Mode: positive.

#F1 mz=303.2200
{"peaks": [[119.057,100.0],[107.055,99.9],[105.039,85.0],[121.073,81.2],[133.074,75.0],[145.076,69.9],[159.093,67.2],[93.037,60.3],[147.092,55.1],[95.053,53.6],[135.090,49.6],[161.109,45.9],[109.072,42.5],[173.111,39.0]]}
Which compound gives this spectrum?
No annotation. Observed at 416 s.

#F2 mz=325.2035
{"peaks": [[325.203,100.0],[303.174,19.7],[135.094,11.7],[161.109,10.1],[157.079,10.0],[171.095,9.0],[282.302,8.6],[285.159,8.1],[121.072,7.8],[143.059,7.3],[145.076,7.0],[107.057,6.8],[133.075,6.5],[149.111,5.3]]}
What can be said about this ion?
Small ions: 145.076 C9H9N2+. Observed at 410 s.

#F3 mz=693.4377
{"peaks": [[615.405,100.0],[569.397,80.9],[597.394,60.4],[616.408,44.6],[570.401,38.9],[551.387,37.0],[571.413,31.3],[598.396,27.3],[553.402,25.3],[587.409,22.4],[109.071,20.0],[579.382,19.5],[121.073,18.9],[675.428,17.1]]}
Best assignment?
Tentative composition C42H61O8+. Observed at 404 s.

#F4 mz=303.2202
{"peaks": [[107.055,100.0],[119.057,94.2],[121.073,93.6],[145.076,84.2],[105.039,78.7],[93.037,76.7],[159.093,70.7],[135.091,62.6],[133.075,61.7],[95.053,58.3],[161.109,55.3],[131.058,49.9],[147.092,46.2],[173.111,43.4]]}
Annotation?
Unknown. Observed at 421 s.

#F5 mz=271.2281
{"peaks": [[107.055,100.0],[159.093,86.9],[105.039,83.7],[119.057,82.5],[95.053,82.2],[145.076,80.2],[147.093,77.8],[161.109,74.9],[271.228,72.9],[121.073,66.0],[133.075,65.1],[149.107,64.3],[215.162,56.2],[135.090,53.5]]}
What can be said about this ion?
No annotation. Observed at 408 s.

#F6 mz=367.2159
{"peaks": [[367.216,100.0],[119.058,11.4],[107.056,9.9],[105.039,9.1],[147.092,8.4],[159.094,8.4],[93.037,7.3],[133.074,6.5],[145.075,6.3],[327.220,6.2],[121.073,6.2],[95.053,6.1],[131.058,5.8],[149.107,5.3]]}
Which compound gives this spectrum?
Small ions: 149.107 C9H13N2+. Observed at 405 s.

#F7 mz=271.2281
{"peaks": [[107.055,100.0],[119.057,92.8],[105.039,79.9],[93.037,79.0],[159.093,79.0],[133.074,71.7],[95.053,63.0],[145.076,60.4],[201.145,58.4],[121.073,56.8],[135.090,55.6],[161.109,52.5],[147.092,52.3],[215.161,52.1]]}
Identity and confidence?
No annotation. Observed at 409 s.

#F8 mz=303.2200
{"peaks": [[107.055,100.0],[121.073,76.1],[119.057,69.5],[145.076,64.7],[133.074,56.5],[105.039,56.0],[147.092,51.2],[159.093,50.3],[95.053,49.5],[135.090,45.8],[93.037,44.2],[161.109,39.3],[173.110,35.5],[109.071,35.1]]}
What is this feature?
Not annotated. Observed at 423 s.

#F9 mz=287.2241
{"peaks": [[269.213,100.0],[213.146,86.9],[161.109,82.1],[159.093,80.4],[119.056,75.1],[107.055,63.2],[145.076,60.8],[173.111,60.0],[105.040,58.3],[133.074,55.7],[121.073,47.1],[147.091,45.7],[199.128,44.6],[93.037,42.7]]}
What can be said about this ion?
Mass differences fit H2O to 269.213. Small ions: 145.076 C9H9N2+. Observed at 428 s.

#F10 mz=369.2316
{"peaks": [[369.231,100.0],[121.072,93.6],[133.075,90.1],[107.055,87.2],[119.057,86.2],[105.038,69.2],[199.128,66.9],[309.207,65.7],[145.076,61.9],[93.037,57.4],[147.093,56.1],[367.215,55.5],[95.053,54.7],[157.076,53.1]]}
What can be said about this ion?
Small ions: 157.076 C10H9N2+, 145.076 C9H9N2+. Observed at 401 s.

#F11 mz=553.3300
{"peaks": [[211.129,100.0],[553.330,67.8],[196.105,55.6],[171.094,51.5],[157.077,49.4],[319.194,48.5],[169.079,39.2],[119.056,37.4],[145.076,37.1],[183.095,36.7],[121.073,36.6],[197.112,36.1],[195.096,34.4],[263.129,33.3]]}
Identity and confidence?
Small ions: 145.076 C9H9N2+. Observed at 436 s.

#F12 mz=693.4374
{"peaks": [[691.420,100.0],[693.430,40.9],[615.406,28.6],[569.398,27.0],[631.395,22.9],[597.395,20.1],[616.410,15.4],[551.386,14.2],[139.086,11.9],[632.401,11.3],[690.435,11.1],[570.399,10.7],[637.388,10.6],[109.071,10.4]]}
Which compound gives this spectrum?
Tentative composition C42H61O8+. A better scan would help confirm this. Observed at 409 s.

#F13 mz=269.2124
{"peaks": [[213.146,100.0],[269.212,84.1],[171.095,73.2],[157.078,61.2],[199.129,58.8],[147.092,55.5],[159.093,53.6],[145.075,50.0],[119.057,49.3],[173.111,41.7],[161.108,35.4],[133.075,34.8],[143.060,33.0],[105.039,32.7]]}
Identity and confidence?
Unassigned. Observed at 438 s.

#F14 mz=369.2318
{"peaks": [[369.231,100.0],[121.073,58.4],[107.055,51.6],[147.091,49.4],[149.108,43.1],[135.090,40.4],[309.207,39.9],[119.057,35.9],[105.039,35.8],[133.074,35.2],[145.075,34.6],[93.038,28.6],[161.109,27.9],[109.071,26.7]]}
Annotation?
Small ions: 149.108 C9H13N2+. Observed at 403 s.

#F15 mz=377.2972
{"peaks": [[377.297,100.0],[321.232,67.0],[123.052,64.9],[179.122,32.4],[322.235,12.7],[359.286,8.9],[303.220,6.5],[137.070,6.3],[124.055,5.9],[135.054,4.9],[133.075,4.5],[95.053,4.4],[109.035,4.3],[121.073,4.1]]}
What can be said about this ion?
Mass differences fit H2O to 359.286. Observed at 419 s.

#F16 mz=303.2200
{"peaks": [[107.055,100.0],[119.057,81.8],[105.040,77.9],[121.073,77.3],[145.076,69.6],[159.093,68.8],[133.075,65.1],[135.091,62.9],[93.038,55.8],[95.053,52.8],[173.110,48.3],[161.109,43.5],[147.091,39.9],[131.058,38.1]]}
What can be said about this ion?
Small ions: 145.076 C9H9N2+. Observed at 414 s.

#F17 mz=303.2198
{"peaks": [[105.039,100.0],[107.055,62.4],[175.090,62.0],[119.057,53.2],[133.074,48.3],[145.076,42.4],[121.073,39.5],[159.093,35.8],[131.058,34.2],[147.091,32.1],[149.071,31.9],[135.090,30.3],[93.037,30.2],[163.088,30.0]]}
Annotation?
Small ions: 145.076 C9H9N2+. Observed at 406 s.

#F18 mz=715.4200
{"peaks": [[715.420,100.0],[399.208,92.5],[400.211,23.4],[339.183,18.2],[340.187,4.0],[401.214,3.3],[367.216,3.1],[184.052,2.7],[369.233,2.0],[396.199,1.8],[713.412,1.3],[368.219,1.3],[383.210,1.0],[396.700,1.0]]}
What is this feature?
Tentative composition C42H60NaO8+. Another ion of the same compound would help confirm this. Observed at 404 s.

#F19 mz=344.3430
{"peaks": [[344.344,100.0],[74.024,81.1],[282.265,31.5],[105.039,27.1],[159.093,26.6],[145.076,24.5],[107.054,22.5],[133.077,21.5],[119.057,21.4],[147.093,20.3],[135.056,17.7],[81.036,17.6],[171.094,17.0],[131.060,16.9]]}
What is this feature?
Small ions: 131.060 C8H7N2+, 74.024 C2H4NO2+. Observed at 409 s.

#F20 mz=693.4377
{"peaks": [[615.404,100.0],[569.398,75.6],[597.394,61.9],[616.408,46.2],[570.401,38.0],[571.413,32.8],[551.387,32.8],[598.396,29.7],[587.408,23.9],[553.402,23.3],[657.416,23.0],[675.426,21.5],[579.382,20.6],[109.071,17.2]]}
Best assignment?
Mass differences fit H2O to 675.426, 2 H2O to 657.416. Tentative composition C42H61O8+. Estimated probability 0.59. Observed at 403 s.
Chance of each structure for C42H60O8 [M+H]+: CC(=O)OC1CC(C)=CCCC(C)CC(=O)CC23C(=O)OC(C1C(C)C)C2CC(C)=C1CCC2=CCCC(C)(OC2=O)C(O)CCC(C)=CC13: 22%; something else: 78%

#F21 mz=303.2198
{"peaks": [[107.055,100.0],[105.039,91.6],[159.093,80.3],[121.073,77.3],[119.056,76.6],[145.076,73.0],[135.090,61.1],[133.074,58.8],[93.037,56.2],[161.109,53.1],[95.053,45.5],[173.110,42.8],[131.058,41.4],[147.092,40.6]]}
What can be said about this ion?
No annotation. Observed at 398 s.

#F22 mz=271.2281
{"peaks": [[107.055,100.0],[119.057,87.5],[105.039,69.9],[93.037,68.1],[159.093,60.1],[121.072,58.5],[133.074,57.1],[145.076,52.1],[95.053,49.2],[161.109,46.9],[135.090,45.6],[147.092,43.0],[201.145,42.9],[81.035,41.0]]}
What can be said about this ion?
Not annotated. Observed at 410 s.

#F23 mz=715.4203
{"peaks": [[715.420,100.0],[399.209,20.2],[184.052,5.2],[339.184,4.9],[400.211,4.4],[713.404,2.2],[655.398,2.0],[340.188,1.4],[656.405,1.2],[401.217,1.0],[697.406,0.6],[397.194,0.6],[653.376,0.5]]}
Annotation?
Mass differences fit C2H4O2 to 655.398. Tentative composition C42H60NaO8+. Another ion of the same compound would help confirm this. Observed at 409 s.

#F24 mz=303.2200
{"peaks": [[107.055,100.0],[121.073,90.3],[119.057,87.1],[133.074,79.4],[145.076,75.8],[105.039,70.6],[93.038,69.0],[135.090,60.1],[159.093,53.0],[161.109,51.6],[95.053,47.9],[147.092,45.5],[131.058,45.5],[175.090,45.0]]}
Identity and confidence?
Not annotated. Observed at 401 s.

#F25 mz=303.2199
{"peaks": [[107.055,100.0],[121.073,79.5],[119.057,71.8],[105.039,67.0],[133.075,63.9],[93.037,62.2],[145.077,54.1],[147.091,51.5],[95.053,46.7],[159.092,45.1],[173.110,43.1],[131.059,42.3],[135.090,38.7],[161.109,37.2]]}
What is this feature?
Unassigned. Observed at 411 s.

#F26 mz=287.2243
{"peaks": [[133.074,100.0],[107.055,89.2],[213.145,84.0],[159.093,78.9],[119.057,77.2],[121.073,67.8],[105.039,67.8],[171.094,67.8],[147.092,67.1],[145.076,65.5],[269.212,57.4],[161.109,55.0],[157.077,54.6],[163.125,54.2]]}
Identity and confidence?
Small ions: 145.076 C9H9N2+. Observed at 437 s.

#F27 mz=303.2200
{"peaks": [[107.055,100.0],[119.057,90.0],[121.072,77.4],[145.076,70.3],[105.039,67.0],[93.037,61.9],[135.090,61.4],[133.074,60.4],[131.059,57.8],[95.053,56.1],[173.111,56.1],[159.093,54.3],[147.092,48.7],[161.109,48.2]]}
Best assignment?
No annotation. Observed at 421 s.

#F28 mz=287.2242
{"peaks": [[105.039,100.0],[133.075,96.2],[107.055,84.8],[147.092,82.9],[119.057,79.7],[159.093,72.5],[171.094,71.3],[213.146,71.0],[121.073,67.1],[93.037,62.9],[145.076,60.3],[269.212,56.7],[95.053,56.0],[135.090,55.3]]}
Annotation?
Small ions: 145.076 C9H9N2+. Observed at 439 s.

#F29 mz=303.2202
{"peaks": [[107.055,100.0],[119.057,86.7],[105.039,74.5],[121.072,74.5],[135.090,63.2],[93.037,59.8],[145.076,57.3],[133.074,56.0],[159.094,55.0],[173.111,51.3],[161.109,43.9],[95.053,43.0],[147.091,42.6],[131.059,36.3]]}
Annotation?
Unassigned. Observed at 413 s.

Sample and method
Organism or sample type: Lobophytum sp.
Acquired on: maXis
Study design: Extracts of soft corals of the genus Lobophytum collected at Sabang Island were profiled by LC-MS/MS for diterpenes (cembranoids) and analysed by molecular networking.
Run details: material: soft coral extract
Project: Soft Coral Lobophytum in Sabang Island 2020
Keywords: Soft Coral, Diterpene, Cembranoids
